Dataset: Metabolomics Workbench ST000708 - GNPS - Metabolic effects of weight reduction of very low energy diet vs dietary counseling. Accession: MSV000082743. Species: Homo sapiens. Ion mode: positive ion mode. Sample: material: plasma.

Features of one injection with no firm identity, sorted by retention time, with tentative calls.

add_spectrum(spectrum="S1", retentionTimeS=331, parentMz=874.5925, mz_values=[613.493,614.518,614.548,691.529,814.501,815.487,815.517,815.547,871.783,874.589], intensity_values=[1,8,1,14,3,3,11,4,1,100], assignment=["","","","","","","C45H77NaO9P+ (C3H9N lost)","C45H79NNaO8P+•","","precursor"])
-> Likely the lipid PC 40:5;O (C48H86NO9P, [M+Na]+).

add_spectrum(spectrum="S2", retentionTimeS=342, parentMz=854.6223, mz_values=[184.073,577.515,836.612], intensity_values=[81,9,100], assignment=["C5H15NO4P+","","C48H87NO8P+ (H2O lost)"])
-> A weak lead: PC 40:4;O, C48H88NO9P, [M+H]+.

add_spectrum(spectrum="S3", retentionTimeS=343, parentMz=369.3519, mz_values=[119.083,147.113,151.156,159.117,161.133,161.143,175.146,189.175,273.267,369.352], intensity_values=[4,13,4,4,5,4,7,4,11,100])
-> Ion formula probably C27H45+.

add_spectrum(spectrum="S4", retentionTimeS=402, parentMz=819.6309, mz_values=[184.073,185.075,760.584,761.588], intensity_values=[59,6,12,100], assignment=["C5H15NO4P+","","C45H81N2O5P+•","C46H82O6P+ (C2H6N2 lost)"])
-> A weak lead: SM 43:6;O2, C48H87N2O6P, [M+H]+.

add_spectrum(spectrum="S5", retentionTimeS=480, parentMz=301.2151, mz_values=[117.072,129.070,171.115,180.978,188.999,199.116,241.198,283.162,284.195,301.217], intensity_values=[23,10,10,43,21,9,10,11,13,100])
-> Low-mass fragments fit 129.070 C10H9+.

add_spectrum(spectrum="S6", retentionTimeS=488, parentMz=636.6266, mz_values=[250.254,264.270,282.272,339.293,576.468,600.593,601.505,601.531,618.619,636.627], intensity_values=[22,54,13,7,5,5,13,15,100,63], assignment=["C17H32N+","C18H34N+","","","","","","","C41H80NO2+ (H2O lost)","precursor"])
-> A weak lead: Cer 41:1;O2, C41H81NO3, [M+H]+.

add_spectrum(spectrum="S7", retentionTimeS=491, parentMz=548.5012, mz_values=[107.050,149.060,163.111,167.070,205.122,219.174,419.353,475.416,531.477,548.504], intensity_values=[19,44,7,24,4,4,91,100,16,77], assignment=["C7H7O+","C9H9O2+","C11H15O+","C9H11O3+","","","C27H47O3+","C31H55O3+ (C4H11N lost)","C35H63O3+ (NH3 lost)","precursor"])
-> [M+NH4]+ of C35H62O3; probably Irganox 1076, CCCCCCCCCCCCCCCCCCOC(=O)CCc1cc(C(C)(C)C)c(O)c(C(C)(C)C)c1 or a near isomer. Class: Fatty Acyls.
Chance of each structure for C35H62O3 [M+NH4]+: Irganox 1076, CCCCCCCCCCCCCCCCCCOC(=O)CCc1cc(C(C)(C)C)c(O)c(C(C)(C)C)c1 (39%); octadecyl 3-(2,3-ditert-butyl-4-hydroxyphenyl)propanoate, CCCCCCCCCCCCCCCCCCOC(=O)CCc1ccc(O)c(C(C)(C)C)c1C(C)(C)C (3%); not listed (58%)

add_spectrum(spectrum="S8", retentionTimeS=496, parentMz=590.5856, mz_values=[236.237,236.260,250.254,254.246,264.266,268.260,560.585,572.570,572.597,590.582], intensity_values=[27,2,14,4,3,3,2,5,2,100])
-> Ranked ion formulas (unconfirmed): C39H76NO2+ 0.24.

add_spectrum(spectrum="S9", retentionTimeS=500, parentMz=874.7111, mz_values=[184.072,293.211,547.472,575.438,577.442,603.454,629.477,815.592,816.703,844.664], intensity_values=[25,13,36,11,36,12,51,60,100,13], assignment=["C9H12O4+•","C18H29O3+","C35H63O4+","","","","C39H65O6+","","C51H94NO6+ (C2H2O2 lost)","C51H90NO8+ (C2H6 lost)"])
-> Ion formula C53H96NO8+; adduct and structure open. This scan alone may not settle the call.

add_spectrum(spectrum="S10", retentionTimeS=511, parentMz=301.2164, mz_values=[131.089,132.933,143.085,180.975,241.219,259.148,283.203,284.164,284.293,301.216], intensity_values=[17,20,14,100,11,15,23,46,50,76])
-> Likely formula C20H28O2 ([M+H]+, ion C20H29O2+).

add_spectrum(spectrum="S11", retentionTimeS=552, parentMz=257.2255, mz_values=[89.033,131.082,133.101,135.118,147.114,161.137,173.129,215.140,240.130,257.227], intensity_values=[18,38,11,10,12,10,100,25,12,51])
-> Low-mass fragments fit 133.101 C10H13+.

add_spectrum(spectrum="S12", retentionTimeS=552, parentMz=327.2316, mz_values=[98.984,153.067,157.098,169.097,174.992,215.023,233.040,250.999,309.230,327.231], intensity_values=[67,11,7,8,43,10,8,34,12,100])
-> Ion formula probably C22H31O2+.

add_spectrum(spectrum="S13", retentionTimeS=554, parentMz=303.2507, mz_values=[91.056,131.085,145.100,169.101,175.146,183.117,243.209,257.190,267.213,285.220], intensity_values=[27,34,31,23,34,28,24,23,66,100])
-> No annotation.

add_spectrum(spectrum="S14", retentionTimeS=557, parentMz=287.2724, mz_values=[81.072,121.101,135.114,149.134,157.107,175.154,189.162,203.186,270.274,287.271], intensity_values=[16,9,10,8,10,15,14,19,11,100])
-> Low-mass fragments fit 121.101 C9H13+.

add_spectrum(spectrum="S15", retentionTimeS=580, parentMz=682.6135, mz_values=[161.132,279.228,297.240,369.353,370.359,371.359,383.329,665.568,665.595,682.616], intensity_values=[4,3,13,100,6,6,5,5,12,40], assignment=["","","","C27H45+","","","C27H43O+","","","precursor"])
-> Likely the lipid CE 18:2;O (C45H76O3, [M+NH4]+). This scan alone may not settle the call.

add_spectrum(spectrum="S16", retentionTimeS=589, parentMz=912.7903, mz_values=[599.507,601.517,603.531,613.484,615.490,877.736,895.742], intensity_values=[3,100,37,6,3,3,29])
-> Ion formula probably C58H104NO6+.

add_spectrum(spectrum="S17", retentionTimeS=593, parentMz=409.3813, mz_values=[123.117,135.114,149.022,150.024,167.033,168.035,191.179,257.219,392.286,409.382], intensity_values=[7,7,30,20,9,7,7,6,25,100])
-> Low-mass fragments fit 123.117 C9H15+.

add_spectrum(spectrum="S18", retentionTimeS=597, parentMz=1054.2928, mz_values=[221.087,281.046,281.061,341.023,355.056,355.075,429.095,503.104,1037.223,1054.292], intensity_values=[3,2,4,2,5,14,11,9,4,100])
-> Likely siloxane background ion. This scan alone may not settle the call.

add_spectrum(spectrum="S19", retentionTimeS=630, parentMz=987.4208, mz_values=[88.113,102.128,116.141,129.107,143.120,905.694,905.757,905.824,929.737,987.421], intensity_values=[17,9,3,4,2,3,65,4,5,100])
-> Low-mass fragments fit 102.128 C6H16N+, 88.113 C5H14N+.

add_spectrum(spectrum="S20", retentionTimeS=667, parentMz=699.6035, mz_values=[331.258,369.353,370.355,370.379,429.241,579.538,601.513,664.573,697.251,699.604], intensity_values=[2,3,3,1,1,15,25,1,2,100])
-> Likely inorganic or metal-containing ion.

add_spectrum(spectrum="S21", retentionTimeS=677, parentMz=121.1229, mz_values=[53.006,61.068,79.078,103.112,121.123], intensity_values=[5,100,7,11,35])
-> Ion formula probably C6H17O2+. Much of the strong signal is not assigned to this ion.

add_spectrum(spectrum="S22", retentionTimeS=699, parentMz=699.4882, mz_values=[253.243,369.340,429.232,447.254,579.530,601.517,639.390,699.493], intensity_values=[1,1,1,1,19,23,1,100], assignment=["","","","","C35H72NaO4+","C37H70NaO4+ (H3PO4 lost)","","precursor"])
-> Likely formula C37H73O8P ([M+Na]+, ion C37H73NaO8P+). Class: Glycerophospholipids.

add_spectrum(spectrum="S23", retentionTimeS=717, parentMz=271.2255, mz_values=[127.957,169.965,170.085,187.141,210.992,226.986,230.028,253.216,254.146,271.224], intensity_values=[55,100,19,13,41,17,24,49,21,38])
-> Unknown.

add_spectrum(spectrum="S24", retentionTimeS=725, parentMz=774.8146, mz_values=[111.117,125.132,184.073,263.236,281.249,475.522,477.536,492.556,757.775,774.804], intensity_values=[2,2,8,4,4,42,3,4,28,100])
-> Low-mass fragments fit 125.132 C9H17+, 111.117 C8H15+.

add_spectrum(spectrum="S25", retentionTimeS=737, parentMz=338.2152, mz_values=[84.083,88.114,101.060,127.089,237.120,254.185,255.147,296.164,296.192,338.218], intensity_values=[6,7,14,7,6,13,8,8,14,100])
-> Low-mass fragments fit 101.060 C5H9O2+.

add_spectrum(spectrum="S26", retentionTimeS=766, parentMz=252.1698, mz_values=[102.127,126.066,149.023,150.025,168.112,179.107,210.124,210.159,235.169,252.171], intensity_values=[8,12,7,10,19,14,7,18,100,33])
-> Ranked ion formulas (unconfirmed): C13H22N3O2+ 0.16. Neutral losses: C2H2O to 210.159. Low-mass fragments fit 126.066 C5H8N3O+, 102.127 C6H16N+.

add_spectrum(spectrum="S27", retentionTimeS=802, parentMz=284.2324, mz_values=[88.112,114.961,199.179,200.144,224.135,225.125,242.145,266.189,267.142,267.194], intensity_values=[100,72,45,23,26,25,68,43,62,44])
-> Low-mass fragments fit 88.112 C5H14N+.

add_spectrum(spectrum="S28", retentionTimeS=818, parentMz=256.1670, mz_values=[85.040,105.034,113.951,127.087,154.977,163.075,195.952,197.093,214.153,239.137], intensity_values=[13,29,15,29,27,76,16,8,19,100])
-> Low-mass fragments fit 127.087 C6H11N2O+, 85.040 C3H5N2O+.

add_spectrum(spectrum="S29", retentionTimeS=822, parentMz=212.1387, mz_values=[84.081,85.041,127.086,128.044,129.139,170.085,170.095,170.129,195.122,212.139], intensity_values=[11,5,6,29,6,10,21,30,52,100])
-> Neutral losses: C2H2O to 170.129. Low-mass fragments fit 129.139 C7H17N2+, 85.041 C3H5N2O+, 84.081 C5H10N+. Often a marker: 84.081 (lysine or pipecolate immonium); isomers are possible.

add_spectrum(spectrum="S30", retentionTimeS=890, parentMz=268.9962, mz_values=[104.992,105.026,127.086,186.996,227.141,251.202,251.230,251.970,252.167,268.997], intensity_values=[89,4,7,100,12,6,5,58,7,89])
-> Ranked ion formulas (unconfirmed): C8H8Cl2N4NaO+ 0.10. Neutral losses: NH3 to 251.970.
